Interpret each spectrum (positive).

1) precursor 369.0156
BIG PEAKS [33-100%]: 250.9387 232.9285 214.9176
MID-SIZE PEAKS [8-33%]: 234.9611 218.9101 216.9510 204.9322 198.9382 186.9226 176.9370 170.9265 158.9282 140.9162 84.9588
Reads as inorganic or metal-containing ion. (p = 0.80). RT = 12 s

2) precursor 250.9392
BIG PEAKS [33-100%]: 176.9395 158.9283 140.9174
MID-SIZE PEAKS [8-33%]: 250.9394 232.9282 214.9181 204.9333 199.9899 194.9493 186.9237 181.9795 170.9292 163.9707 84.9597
Reads as inorganic or metal-containing ion. (p = 0.80). RT = 13 s

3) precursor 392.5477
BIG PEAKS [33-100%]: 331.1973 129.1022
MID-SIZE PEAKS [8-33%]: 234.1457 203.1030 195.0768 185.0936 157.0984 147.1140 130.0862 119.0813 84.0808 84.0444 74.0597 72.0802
By mass alone: 130.0862 C6H12NO2+, 129.1022 C6H13N2O+, 119.0813 C4H11N2O2+, 84.0808 C5H10N+, 84.0444 C4H6NO+, 74.0597 C3H8NO+, 72.0802 C4H10N+. RT = 23 s

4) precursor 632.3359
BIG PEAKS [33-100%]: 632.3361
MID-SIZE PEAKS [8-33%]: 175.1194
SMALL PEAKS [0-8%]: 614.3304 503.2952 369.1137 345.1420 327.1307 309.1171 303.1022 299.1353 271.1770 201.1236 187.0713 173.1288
By mass alone: 173.1288 C8H17N2O2+. RT = 31 s

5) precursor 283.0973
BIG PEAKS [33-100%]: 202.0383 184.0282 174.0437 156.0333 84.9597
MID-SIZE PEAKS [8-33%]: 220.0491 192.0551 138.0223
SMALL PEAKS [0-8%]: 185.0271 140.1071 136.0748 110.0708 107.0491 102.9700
Reads as calcium adduct ion (CaC11H19N2O4+). (p = 0.78). RT = 32 s

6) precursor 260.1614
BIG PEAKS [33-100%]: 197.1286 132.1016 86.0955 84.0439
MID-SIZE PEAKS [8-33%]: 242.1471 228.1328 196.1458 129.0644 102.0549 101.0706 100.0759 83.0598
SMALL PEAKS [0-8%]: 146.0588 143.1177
[M+H]+ of C11H21N3O4; a weak lead is Gln-Leu, CC(C)CC(NC(=O)C(N)CCC(N)=O)C(=O)O or something close to it. (p = 0.53). RT = 35 s.
Peak assignments: 83.0598 C4H7N2+; 84.0439 C4H6NO+; 86.0955 C5H12N+; 100.0759 C5H10NO+; 101.0706 C4H9N2O+; 102.0549 C4H8NO2+; 132.1016 C6H14NO2+; 143.1177 C7H15N2O+; 197.1286 C10H17N2O2+ (loss of CH5NO2)
Ranked candidates for C11H21N3O4 [M+H]+: Gln-Leu, CC(C)CC(NC(=O)C(N)CCC(N)=O)C(=O)O, p=53%; Gln-Ile, CCC(C)C(NC(=O)C(N)CCC(N)=O)C(=O)O, p=5%; none of these, p=42%

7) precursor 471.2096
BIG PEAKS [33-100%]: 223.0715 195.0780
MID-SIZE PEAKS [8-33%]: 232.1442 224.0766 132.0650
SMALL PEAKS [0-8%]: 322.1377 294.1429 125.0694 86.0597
By mass alone: 132.0650 C5H10NO3+, 86.0597 C4H8NO+. RT = 42 s

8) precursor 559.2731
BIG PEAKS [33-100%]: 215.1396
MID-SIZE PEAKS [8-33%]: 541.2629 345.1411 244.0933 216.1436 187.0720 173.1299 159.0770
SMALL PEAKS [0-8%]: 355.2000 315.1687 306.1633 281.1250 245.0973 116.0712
C23H39N6O10+; most likely C23H38N6O10 as [M+H]+. No structure assigned. Class: Polypeptides. (p = 0.89). RT = 72 s.
Peak assignments: 116.0712 C5H10NO2+; 159.0770 C6H11N2O3+; 215.1396 C10H19N2O3+; 244.0933 C9H14N3O5+; 245.0973 C6H17N2O8+; 281.1250 C12H17N4O4+; 345.1411 C13H21N4O7+; 355.2000 C21H27N2O3+; 541.2629 C23H37N6O9+ (loss of H2O)

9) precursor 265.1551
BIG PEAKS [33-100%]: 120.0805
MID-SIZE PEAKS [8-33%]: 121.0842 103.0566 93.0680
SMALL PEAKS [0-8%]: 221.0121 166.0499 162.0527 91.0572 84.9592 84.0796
Likely Phenylalanylvaline, CC(C)C(NC(=O)C(N)Cc1ccccc1)C(=O)O or a close isomer (C14H20N2O3, [M+H]+). Class: Carboxylic acids and derivatives. This scan alone may not settle the call. (p = 0.74). RT = 95 s.
Peak assignments: 120.0805 C8H10N+; 166.0499 C8H8NO3+ (loss of C6H13N)
Ranked candidates for C14H20N2O3 [M+H]+: Phenylalanylvaline, CC(C)C(NC(=O)C(N)Cc1ccccc1)C(=O)O, p=74%; none of these, p=26%

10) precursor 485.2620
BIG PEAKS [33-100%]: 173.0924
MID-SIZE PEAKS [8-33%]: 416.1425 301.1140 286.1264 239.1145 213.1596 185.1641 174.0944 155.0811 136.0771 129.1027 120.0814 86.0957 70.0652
By mass alone: 173.0924 C7H13N2O3+, 129.1027 C6H13N2O+, 120.0814 C8H10N+, 86.0957 C5H12N+, 70.0652 C4H8N+. RT = 167 s

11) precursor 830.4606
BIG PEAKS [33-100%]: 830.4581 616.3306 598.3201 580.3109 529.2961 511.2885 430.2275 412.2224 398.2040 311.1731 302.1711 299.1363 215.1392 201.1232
No annotation. RT = 176 s

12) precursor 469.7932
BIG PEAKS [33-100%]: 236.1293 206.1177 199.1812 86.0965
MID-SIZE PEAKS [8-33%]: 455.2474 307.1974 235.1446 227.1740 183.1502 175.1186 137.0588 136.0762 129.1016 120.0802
By mass alone: 136.0762 C8H10NO+, 120.0802 C8H10N+, 86.0965 C5H12N+. RT = 188 s

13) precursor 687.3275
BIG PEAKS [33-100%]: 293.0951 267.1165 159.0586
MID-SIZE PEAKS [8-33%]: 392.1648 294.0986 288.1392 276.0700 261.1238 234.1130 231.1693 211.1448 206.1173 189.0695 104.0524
Tentative formulas, best first: C40H51N2O4S2+ (score 0.22, explains 100%). RT = 194 s

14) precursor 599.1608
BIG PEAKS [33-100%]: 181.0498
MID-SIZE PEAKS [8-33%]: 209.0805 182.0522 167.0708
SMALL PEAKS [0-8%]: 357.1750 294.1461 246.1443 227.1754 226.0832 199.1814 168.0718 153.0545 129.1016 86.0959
Ion formula probably C26H31O16+. (p = 0.53). RT = 196 s.
Peak assignments: 167.0708 C9H11O3+; 181.0498 C9H9O4+; 209.0805 C11H13O4+

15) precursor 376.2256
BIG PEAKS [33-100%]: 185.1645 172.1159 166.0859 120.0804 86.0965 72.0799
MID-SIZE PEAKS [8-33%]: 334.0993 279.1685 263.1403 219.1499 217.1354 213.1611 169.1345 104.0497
By mass alone: 120.0804 C8H10N+, 104.0497 C7H6N+, 86.0965 C5H12N+. RT = 204 s

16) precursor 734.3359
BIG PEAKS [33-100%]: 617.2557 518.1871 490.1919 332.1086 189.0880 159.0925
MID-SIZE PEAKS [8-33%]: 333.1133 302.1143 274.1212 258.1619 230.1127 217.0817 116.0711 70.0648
C33H48N7O12+; most likely C33H47N7O12 as [M+H]+. No structure assigned. (p = 0.86). RT = 208 s.
Peak assignments: 70.0648 C4H8N+; 116.0711 C5H10NO2+; 159.0925 C10H11N2+; 217.0817 C8H13N2O5+; 230.1127 C9H16N3O4+; 258.1619 C17H22O2+•; 518.1871 C23H28N5O9+; 617.2557 C28H37N6O10+

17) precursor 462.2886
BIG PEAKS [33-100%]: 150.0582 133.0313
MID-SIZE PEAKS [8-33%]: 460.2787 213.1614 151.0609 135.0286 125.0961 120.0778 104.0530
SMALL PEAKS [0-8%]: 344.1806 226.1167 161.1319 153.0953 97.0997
Ion formula probably C23H44NO6S+. (p = 0.52). RT = 229 s.
Peak assignments: 104.0530 C4H10NS+; 125.0961 C8H13O+; 133.0313 C5H9O2S+; 135.0286 C4H7O5+; 150.0582 C5H12NO2S+; 161.1319 C12H17+

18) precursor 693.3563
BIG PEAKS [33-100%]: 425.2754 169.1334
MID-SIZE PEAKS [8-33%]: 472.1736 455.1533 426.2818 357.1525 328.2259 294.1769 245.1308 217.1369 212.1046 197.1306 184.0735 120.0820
By mass alone: 169.1334 C9H17N2O+. RT = 230 s

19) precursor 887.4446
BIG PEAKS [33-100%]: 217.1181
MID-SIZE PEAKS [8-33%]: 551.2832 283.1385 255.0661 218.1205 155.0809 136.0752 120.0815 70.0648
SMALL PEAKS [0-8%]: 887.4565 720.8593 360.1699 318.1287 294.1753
By mass alone: 70.0648 C4H8N+. RT = 235 s

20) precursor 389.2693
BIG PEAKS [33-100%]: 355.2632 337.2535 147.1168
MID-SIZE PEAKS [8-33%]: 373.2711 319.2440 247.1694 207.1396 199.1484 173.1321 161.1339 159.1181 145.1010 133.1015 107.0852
Ion formula C24H37O4+; adduct and structure open. (p = 1.00). RT = 255 s.
Peak assignments: 107.0852 C8H11+; 133.1015 C10H13+; 145.1010 C11H13+; 147.1168 C11H15+; 173.1321 C13H17+; 199.1484 C15H19+; 247.1694 C16H23O2+

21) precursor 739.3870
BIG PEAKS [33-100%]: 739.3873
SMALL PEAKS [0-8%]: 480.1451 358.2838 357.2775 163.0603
C36H60NaO14+; most likely C36H60O14 as [M+Na]+. No structure assigned. Another ion of the same compound would help confirm this. (p = 0.77). RT = 302 s.
Peak assignments: 163.0603 C6H11O5+; 739.3873 C36H60NaO14+ precursor

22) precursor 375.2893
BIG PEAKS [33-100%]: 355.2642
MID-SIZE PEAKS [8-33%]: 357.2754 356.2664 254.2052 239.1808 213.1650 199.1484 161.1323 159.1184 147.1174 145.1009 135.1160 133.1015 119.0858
Ion formula C24H39O3+; adduct and structure open. RT = 310 s

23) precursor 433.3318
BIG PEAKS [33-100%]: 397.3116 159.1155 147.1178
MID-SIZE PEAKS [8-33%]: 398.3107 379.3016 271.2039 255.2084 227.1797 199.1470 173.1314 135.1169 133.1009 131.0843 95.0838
Ion formula C27H45O4+; adduct and structure open. This scan alone may not settle the call. RT = 393 s

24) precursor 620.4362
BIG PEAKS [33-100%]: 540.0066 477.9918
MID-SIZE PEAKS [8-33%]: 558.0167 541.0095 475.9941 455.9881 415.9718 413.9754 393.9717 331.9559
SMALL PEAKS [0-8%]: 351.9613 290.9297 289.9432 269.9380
Ion formula probably C32H62NO10+. This spectrum alone may not be enough to confirm it. Much of the strong signal is not assigned to this ion. RT = 401 s

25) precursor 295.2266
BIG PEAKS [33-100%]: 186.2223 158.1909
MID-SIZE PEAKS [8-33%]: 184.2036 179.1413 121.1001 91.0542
Ion formula C18H31O3+; adduct and structure open. This scan alone may not settle the call. Much of the strong signal is not assigned to this ion. RT = 403 s

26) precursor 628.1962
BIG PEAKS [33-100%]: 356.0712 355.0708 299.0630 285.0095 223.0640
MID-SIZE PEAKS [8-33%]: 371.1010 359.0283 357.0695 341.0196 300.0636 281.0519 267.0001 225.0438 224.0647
Not annotated. RT = 538 s

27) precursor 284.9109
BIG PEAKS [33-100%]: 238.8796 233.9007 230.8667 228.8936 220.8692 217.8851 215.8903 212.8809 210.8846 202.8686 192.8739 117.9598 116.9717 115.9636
Reads as inorganic or metal-containing ion. (p = 0.80). RT = 678 s

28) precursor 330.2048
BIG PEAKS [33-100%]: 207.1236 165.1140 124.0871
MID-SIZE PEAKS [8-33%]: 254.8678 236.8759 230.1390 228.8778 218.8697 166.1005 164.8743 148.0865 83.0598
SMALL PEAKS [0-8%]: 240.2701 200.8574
By mass alone: 124.0871 C6H10N3+, 83.0598 C4H7N2+. RT = 731 s

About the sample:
Sample origin: Acinonyx jubatus
Instrument: maXis
Health: healthy
Material: feces
Treatment: Special Beef diet
Dataset: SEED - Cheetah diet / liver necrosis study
Keywords: cheetah, liver, diet, food, fecal
Repository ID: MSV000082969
